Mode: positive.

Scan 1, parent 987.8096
TALL (> 30 %):
902.784 [C59H102N2O4+•]
MEDIUM (5–30 %):
927.783 [C62H103O5+ loss of CH4N2O] 929.877
SHORT (≤ 5 %):
707.600
Best ion formula, uncertain: C63H107N2O6+. Another ion of the same compound would help confirm this. Estimated probability 0.63. Observed at 1618 s.

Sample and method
Organism or sample type: Homo sapiens
Acquired on: LTQ Velos ETD
Study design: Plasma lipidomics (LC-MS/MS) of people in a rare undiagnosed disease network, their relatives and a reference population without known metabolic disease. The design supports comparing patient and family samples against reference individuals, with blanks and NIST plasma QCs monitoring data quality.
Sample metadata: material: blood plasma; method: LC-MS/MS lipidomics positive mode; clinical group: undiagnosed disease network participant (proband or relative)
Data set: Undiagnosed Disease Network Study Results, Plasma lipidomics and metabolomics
